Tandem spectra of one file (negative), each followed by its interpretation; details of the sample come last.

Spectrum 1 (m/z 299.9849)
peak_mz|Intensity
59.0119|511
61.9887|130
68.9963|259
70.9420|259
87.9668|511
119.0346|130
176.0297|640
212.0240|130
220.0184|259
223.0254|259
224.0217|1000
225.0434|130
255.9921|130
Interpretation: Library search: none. Formula candidates: C7H10NO8S2-, score 0.09. Losses from the precursor: CO2 to 255.9921. Small ions: 59.0119 C2H3O2-.

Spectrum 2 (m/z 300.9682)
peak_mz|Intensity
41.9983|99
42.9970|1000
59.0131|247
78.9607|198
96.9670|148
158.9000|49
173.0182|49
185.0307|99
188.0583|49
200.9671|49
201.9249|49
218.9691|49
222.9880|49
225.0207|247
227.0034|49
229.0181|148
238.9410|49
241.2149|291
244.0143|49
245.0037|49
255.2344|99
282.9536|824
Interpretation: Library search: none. No formula scored well. Losses from the precursor: H2O to 282.9536. Small ions: 59.0131 C2H3O2-.

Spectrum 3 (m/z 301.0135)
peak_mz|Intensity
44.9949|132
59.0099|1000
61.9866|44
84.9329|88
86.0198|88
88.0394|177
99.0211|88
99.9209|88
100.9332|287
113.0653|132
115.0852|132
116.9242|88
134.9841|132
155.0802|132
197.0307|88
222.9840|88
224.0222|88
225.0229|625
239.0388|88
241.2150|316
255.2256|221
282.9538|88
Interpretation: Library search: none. No formula scored well. Small ions: 88.0394 C3H6NO2-.

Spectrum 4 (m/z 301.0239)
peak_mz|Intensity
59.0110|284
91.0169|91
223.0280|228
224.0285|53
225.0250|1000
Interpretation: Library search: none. Formula candidates: C9H9N4O6S-, score 0.22.

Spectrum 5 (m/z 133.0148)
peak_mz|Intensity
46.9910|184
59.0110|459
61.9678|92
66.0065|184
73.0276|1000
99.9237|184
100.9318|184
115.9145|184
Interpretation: Tentative composition C4H5O5-. The call may need more than this one scan. Much of the strong signal is not assigned to this ion.

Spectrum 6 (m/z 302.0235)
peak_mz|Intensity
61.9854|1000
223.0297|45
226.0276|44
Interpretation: Tentative composition C15H9ClNO4-. Much of the strong signal is not assigned to this ion.

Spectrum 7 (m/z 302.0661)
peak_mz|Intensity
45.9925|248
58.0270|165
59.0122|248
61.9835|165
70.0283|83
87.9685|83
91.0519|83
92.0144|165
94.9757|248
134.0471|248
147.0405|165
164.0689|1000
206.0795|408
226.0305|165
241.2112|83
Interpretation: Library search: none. No formula scored well. Small ions: 70.0283 C3H4NO-, 59.0122 C2H3O2-.

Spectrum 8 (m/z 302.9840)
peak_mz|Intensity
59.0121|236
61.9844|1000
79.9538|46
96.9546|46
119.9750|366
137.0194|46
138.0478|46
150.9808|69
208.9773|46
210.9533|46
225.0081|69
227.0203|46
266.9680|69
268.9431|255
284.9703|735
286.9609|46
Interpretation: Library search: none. No formula scored well. Losses from the precursor: H2O to 284.9703. Small ions: 59.0121 C2H3O2-.

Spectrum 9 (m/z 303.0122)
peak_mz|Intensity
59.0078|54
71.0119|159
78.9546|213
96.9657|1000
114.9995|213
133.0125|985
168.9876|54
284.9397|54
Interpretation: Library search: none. Formula candidates: C10H11N2O5S2-, score 0.60. The first would be C10H12N2O5S2 as [M-H]-. Small ions: 71.0119 C3H3O2-.

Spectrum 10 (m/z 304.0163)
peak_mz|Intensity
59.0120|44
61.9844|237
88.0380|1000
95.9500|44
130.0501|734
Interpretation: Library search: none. Formula candidates: C9H11N3O5PS-, score 0.10. Small ions: 88.0380 C3H6NO2-.

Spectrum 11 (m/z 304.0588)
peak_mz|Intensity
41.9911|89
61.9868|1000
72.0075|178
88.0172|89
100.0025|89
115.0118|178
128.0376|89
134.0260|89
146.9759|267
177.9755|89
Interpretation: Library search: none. No formula scored well. Small ions: 100.0025 C3H2NO3-, 72.0075 C2H2NO2-.

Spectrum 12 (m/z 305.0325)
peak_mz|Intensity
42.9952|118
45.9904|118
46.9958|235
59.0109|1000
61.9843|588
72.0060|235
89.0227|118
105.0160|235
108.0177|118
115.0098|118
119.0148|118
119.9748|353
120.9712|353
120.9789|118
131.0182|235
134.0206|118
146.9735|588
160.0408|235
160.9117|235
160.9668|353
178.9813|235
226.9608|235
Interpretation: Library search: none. No formula scored well. Small ions: 108.0177 C4H2N3O-, 89.0227 C3H5O3-.

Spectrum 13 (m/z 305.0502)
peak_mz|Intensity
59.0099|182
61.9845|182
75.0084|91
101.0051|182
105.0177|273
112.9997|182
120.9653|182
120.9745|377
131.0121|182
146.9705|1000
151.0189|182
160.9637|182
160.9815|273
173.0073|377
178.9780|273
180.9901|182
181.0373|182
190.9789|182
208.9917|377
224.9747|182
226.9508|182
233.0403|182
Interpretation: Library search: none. No formula scored well. Losses from the precursor: C5H8O4 to 173.0073. Small ions: 105.0177 C3H5O4-, 75.0084 C2H3O3-.

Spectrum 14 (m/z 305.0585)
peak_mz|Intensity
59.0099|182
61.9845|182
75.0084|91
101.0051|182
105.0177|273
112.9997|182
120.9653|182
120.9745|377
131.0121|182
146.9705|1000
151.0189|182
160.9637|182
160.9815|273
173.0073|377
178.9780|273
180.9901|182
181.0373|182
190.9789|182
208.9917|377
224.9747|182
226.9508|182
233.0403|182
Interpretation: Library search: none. No formula scored well. Small ions: 105.0177 C3H5O4-, 75.0084 C2H3O3-.

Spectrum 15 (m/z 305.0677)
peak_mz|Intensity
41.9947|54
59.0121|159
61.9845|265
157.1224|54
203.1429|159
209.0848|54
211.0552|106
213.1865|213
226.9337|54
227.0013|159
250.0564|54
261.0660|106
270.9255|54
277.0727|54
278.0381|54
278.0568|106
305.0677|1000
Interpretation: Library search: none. No formula scored well. Small ions: 59.0121 C2H3O2-.
